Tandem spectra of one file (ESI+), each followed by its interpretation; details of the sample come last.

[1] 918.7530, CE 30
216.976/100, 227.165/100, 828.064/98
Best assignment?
Tentative composition C59H100NO6+. This scan alone may not settle the call. Some main peaks are unassigned, so the spectrum may be mixed. Eluted at 20.4 min.

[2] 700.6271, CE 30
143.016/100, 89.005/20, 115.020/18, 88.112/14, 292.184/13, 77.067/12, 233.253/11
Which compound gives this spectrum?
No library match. Formula candidates: C42H86NO4S+, score 0.10. Low-mass fragments fit 88.112 C5H14N+. Eluted at 20.7 min.

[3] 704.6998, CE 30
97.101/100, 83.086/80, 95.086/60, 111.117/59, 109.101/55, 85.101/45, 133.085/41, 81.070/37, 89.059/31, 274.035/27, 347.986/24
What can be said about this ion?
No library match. Formula: undetermined. Low-mass fragments fit 111.117 C8H15+, 109.101 C8H13+, 97.101 C7H13+, 95.086 C7H11+, 85.101 C6H13+, 83.086 C6H11+, 81.070 C6H9+. Eluted at 20.8 min.

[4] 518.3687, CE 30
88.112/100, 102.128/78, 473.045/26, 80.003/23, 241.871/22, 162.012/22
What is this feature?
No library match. Formula: undetermined. Low-mass fragments fit 102.128 C6H16N+, 88.112 C5H14N+. The spectrum may be mixed. Eluted at 20.9 min.

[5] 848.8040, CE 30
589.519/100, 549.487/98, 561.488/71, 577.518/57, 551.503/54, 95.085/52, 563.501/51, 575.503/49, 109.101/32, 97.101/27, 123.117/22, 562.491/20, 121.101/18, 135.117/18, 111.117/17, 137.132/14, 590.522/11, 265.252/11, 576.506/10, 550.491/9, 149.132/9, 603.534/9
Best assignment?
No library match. Formula: undetermined. Low-mass fragments fit 149.132 C11H17+, 137.132 C10H17+, 135.117 C10H15+, 123.117 C9H15+, 121.101 C9H13+, 111.117 C8H15+, 109.101 C8H13+, 97.101 C7H13+, 95.085 C7H11+. Eluted at 20.9 min.

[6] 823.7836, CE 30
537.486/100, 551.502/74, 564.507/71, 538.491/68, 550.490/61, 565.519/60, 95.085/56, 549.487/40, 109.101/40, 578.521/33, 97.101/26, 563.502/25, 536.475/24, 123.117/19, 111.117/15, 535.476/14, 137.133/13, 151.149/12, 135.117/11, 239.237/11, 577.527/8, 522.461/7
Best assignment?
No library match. Formula: undetermined. Low-mass fragments fit 137.133 C10H17+, 123.117 C9H15+, 111.117 C8H15+, 109.101 C8H13+, 97.101 C7H13+, 95.085 C7H11+. Eluted at 21.0 min.

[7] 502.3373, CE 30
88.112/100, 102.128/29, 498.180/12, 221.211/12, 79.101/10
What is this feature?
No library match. Formula candidates: C26H48NO8+, score 0.40. Low-mass fragments fit 102.128 C6H16N+, 88.112 C5H14N+. The spectrum may be mixed. Eluted at 21.1 min.

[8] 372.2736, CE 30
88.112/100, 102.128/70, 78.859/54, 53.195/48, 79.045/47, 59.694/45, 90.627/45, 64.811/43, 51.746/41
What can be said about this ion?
Tentative composition C20H38NO5+. This scan alone may not settle the call. Some main peaks are unassigned, so the spectrum may be mixed. Eluted at 21.2 min.

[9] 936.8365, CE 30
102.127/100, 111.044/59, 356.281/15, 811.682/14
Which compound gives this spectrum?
Tentative composition C61H110NO5+. Another ion of the same compound would help confirm this. Estimated probability 0.80. Eluted at 21.2 min.
Annotated peaks: m/z 111.044 C6H7O2+; m/z 102.127 C6H16N+

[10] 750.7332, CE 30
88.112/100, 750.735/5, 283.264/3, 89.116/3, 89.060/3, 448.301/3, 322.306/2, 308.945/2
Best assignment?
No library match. Formula candidates: C48H96NO4+, score 0.37. Low-mass fragments fit 88.112 C5H14N+. Eluted at 21.3 min.

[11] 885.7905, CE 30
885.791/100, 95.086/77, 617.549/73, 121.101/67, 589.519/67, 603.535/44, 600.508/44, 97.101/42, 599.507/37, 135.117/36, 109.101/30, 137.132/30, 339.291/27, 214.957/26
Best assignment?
Tentative composition C57H105O6+. Eluted at 21.3 min.
Annotated peaks: m/z 885.791 C57H105O6+ (precursor); m/z 617.549 C40H73O4+; m/z 603.535 C39H71O4+; m/z 589.519 C38H69O4+; m/z 137.132 C10H17+; m/z 135.117 C10H15+; m/z 121.101 C9H13+; m/z 109.101 C8H13+; m/z 97.101 C7H13+; m/z 95.086 C7H11+

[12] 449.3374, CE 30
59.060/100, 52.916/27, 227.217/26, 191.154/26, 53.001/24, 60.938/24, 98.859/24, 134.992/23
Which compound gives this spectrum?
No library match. Formula candidates: C26H45N2O4+, score 0.23. Low-mass fragments fit 59.060 C2H7N2+. Eluted at 21.7 min.

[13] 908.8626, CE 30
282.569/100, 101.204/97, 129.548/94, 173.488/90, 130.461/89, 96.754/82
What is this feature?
The ion is C57H114NO6+. This scan alone may not settle the call. Some main peaks are unassigned, so the spectrum may be mixed. Eluted at 21.8 min.

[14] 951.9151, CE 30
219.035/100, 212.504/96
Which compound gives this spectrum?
Tentative composition C60H120NO6+. The selected precursor is its M+1 isotope peak. Eluted at 21.9 min.

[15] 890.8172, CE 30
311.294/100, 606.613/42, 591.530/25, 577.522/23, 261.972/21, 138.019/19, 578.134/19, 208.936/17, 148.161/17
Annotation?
Tentative composition C56H108NO6+. Eluted at 22.2 min.

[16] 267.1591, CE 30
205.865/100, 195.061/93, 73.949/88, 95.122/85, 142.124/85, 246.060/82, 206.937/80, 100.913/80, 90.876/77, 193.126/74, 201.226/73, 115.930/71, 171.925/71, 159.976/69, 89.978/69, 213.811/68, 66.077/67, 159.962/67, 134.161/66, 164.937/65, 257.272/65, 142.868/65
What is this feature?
Tentative composition C15H23O4+. Some main peaks are unassigned, so the spectrum may be mixed. The spectrum may be mixed. Eluted at 23.6 min.

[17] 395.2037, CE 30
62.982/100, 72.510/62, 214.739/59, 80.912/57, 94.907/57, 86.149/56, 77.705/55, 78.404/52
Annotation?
Tentative composition C19H32NaO7+. Another ion of the same compound would help confirm this. Some main peaks are unassigned, so the spectrum may be mixed. The spectrum may be mixed. Eluted at 26.4 min.

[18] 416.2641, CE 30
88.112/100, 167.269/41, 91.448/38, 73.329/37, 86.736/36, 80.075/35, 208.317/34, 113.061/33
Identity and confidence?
Tentative composition C21H38NO7+. This scan alone may not settle the call. Some main peaks are unassigned, so the spectrum may be mixed. The spectrum may be mixed. Eluted at 27.0 min.

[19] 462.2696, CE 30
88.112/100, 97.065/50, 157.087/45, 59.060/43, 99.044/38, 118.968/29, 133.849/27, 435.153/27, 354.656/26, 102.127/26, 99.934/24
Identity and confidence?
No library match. Formula: undetermined. Low-mass fragments fit 102.127 C6H16N+, 99.044 C5H7O2+, 97.065 C6H9O+, 88.112 C5H14N+, 59.060 C2H7N2+. The spectrum may be mixed. Eluted at 27.7 min.

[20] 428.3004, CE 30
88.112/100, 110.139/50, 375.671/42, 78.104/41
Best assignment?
Tentative composition C23H42NO6+. Some main peaks are unassigned, so the spectrum may be mixed. The spectrum may be mixed. Eluted at 27.8 min.

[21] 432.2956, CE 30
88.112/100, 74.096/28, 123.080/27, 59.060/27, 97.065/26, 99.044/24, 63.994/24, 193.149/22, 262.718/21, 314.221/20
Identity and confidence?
Tentative composition C22H42NO7+. This scan alone may not settle the call. Estimated probability 0.78. The spectrum may be mixed. Eluted at 28.5 min.
Annotated peaks: m/z 123.080 C8H11O+; m/z 99.044 C5H7O2+; m/z 97.065 C6H9O+; m/z 88.112 C5H14N+; m/z 74.096 C4H12N+; m/z 63.994 C4O+•

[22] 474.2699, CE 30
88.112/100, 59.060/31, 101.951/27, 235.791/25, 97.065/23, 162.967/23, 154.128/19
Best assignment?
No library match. Formula: undetermined. Low-mass fragments fit 88.112 C5H14N+, 59.060 C2H7N2+. The spectrum may be mixed. Eluted at 28.7 min.

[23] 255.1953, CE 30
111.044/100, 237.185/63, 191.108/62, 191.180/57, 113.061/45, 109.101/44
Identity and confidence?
C15H27O3+; most likely C15H26O3 as [M+H]+. No structure assigned. Estimated probability 0.81. The spectrum may be mixed. Eluted at 29.1 min.
Annotated peaks: m/z 237.185 C15H25O2+ (loss of H2O); m/z 191.180 C14H23+ (loss of CH2O2 + H2O); m/z 111.044 C6H7O2+; m/z 109.101 C8H13+

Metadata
Species: Caenorhabditis elegans
Acquired on: Thermo Orbitrap ID-X Tribrid
Method: positive mode lipidomics, C18
Genotype: osm-8(dr170) mutant
Time: day 1 adult
Material: whole worms (day 1 adults)
Medium: NGM plates with OP50, 51 mM NaCl
This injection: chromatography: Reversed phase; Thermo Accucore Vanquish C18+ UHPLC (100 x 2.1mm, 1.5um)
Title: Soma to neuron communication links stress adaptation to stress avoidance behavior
